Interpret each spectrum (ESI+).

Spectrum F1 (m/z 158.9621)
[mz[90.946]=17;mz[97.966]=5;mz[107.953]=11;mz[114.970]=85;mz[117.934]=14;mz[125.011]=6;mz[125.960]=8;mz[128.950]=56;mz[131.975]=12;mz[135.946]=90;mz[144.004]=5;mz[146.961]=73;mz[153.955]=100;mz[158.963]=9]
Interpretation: Reads as inorganic or metal-containing ion. Confidence 0.80. RT 624 s.

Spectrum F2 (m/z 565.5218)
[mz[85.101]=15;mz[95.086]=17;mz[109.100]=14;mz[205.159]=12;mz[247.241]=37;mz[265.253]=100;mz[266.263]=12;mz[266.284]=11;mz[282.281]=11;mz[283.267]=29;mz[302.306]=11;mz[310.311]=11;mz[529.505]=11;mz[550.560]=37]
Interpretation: Ion formula C36H69O4+; adduct and structure open. A better scan would help confirm this. RT 602 s.

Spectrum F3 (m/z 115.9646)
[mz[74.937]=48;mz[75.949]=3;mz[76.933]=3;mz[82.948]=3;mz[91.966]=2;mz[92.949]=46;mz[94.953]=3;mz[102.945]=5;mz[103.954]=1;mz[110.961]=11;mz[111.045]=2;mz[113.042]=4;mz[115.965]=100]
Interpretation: Reads as inorganic or metal-containing ion. Confidence 0.80. RT 617 s.

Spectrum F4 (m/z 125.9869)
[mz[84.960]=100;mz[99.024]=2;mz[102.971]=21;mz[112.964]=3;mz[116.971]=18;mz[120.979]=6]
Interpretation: Reads as inorganic or metal-containing ion. Confidence 0.80. RT 621 s.

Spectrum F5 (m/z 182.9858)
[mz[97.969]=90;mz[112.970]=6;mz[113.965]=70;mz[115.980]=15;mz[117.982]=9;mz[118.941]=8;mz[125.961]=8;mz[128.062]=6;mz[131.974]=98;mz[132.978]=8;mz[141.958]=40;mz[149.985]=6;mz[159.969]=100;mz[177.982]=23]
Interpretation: Reads as inorganic or metal-containing ion. Confidence 0.80. RT 623 s.

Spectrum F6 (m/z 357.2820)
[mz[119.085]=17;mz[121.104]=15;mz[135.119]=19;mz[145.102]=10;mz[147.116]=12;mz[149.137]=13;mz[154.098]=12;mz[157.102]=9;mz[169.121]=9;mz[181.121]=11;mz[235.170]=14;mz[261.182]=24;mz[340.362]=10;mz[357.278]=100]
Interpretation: Small ions: 157.102 C12H13+, 154.098 C7H12N3O+, 145.102 C11H13+, 119.085 C9H11+. RT 601 s.

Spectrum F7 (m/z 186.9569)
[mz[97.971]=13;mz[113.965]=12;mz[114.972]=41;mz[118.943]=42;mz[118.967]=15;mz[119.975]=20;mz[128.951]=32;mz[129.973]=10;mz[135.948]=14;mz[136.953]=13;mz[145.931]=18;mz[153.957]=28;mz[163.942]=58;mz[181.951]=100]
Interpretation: Reads as inorganic or metal-containing ion. Confidence 0.80. RT 624 s.

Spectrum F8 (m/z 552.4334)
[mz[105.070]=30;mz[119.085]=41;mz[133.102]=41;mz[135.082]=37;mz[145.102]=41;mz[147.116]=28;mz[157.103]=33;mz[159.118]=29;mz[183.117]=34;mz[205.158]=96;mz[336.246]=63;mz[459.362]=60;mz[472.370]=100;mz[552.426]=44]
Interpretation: Small ions: 159.118 C12H15+, 145.102 C11H13+, 135.082 C9H11O+, 133.102 C10H13+, 105.070 C8H9+. RT 601 s.

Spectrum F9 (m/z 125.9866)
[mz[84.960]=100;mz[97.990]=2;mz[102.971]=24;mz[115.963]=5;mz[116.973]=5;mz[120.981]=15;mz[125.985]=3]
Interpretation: Reads as inorganic or metal-containing ion. Confidence 0.80. RT 622 s.

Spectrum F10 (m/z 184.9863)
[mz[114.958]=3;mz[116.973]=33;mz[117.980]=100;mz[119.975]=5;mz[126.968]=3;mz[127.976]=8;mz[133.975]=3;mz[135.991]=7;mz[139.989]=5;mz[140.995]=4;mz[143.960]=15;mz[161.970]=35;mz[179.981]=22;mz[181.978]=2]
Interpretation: Reads as inorganic or metal-containing ion. Confidence 0.80. RT 618 s.

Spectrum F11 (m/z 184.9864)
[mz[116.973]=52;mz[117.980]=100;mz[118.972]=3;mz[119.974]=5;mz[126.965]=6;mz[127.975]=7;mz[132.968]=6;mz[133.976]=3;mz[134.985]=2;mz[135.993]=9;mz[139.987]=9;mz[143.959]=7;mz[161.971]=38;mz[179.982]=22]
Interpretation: Reads as inorganic or metal-containing ion. Confidence 0.80. RT 616 s.

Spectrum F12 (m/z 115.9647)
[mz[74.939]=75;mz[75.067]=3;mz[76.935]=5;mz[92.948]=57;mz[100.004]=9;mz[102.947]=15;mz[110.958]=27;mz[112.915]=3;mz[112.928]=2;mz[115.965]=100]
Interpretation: Reads as inorganic or metal-containing ion. Confidence 0.80. RT 615 s.

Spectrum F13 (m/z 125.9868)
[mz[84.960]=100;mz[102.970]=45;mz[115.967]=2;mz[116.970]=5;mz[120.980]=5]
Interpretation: Likely calcium adduct ion: CaC3H4NO2+. Confidence 0.65. RT 623 s.

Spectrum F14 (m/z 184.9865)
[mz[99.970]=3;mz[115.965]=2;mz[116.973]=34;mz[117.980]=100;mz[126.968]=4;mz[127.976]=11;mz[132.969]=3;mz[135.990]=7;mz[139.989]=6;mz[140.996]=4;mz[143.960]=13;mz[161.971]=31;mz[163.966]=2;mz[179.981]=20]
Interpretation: Reads as inorganic or metal-containing ion. Confidence 0.80. RT 616 s.

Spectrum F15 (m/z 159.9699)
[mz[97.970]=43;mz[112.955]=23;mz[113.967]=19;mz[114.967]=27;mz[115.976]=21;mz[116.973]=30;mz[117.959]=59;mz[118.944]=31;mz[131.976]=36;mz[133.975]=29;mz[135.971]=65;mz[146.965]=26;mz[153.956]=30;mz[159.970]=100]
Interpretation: Tentative composition C4H2NO4S+. RT 618 s.

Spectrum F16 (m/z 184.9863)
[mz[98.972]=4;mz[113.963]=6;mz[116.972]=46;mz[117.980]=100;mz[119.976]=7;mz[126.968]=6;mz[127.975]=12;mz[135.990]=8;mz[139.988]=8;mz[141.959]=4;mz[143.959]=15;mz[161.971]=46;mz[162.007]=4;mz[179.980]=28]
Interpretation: Reads as inorganic or metal-containing ion. Confidence 0.80. RT 621 s.

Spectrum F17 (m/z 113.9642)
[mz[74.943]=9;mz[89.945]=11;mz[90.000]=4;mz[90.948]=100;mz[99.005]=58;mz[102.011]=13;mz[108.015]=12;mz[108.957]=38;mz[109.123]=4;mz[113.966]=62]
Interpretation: Reads as inorganic or metal-containing ion. Confidence 0.80. RT 622 s.

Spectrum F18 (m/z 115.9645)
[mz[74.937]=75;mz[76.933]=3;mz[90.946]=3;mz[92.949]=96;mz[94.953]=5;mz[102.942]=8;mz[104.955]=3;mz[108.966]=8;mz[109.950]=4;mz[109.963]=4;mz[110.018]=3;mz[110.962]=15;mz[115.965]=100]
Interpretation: Reads as inorganic or metal-containing ion. Confidence 0.80. RT 618 s.

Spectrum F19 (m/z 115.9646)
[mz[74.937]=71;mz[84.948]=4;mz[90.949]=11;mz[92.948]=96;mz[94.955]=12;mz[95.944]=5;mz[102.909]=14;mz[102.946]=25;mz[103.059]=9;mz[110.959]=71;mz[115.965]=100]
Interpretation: Reads as inorganic or metal-containing ion. Confidence 0.80. RT 620 s.

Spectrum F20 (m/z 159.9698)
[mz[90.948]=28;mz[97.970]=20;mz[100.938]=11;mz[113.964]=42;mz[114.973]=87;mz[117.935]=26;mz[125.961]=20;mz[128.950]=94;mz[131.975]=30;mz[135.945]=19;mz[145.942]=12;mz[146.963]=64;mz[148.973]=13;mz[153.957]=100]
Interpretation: Reads as inorganic or metal-containing ion. Confidence 0.80. RT 624 s.

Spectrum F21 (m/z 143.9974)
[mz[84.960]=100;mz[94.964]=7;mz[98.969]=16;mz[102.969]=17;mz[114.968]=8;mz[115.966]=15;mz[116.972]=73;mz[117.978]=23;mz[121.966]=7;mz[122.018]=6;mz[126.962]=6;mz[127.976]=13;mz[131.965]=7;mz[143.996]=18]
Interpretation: Reads as inorganic or metal-containing ion. Confidence 0.80. RT 622 s.

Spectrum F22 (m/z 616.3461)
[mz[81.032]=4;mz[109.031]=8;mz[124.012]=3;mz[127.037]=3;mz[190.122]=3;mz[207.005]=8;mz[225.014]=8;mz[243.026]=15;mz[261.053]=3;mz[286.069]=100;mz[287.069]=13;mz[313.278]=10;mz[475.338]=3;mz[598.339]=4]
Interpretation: Ion C27H55NO12P+, likely [M+H]+ of C27H54NO12P; structure open. Confidence 0.76. RT 607 s.
Fragment ions: 598.339 C27H53NO11P+ (H2O lost); 286.069 C8H17NO8P+; 243.026 C6H12O8P+; 207.005 C6H8O6P+

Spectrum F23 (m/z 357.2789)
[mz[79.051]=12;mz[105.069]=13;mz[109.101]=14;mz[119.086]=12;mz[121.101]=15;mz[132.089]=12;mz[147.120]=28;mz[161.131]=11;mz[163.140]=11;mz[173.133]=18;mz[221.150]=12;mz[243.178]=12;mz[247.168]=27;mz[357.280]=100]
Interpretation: Tentative composition C24H37O2+. RT 600 s.

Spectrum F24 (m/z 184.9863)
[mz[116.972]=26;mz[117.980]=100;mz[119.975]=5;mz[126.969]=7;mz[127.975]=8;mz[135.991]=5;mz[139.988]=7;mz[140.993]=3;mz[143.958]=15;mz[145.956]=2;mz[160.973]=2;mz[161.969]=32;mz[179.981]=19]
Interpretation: Reads as inorganic or metal-containing ion. Confidence 0.80. RT 620 s.

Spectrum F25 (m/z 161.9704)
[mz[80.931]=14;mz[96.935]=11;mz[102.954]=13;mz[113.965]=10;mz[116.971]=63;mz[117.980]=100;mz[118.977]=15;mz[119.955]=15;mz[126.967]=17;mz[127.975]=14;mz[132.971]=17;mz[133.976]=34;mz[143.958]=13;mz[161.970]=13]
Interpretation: Reads as inorganic or metal-containing ion. Confidence 0.80. RT 616 s.

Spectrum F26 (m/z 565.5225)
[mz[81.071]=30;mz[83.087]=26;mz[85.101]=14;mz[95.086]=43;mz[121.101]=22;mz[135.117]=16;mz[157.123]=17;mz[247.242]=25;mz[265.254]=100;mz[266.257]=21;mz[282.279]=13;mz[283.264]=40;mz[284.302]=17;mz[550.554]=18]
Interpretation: Ion formula C36H69O4+; adduct and structure open. A better scan would help confirm this. Confidence 0.90. RT 603 s.
Fragment ions: 283.264 C18H35O2+; 265.254 C18H33O+; 247.242 C18H31+; 157.123 C9H17O2+; 135.117 C10H15+; 121.101 C9H13+; 95.086 C7H11+; 85.101 C6H13+; 83.087 C6H11+; 81.071 C6H9+

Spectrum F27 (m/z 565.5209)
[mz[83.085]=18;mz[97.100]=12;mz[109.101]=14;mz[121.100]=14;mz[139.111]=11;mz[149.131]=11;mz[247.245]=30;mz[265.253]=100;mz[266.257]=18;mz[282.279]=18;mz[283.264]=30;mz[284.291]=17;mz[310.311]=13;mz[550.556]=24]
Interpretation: Ion formula C36H69O4+; adduct and structure open. A better scan would help confirm this. RT 601 s.

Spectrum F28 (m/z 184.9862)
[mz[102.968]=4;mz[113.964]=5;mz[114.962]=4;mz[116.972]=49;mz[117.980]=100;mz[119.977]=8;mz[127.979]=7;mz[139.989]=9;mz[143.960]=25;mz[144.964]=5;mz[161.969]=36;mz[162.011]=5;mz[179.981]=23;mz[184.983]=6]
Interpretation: Reads as inorganic or metal-containing ion. Confidence 0.80. RT 622 s.

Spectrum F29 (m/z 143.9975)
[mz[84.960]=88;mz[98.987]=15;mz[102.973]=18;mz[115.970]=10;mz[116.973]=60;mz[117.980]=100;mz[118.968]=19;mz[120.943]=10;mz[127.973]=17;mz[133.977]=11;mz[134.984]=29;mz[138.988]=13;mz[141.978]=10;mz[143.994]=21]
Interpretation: Reads as inorganic or metal-containing ion. Confidence 0.80. RT 621 s.

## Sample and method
Sample origin: Homo sapiens
Instrument: maXis
Method: maXis QTOF LC-MS
Data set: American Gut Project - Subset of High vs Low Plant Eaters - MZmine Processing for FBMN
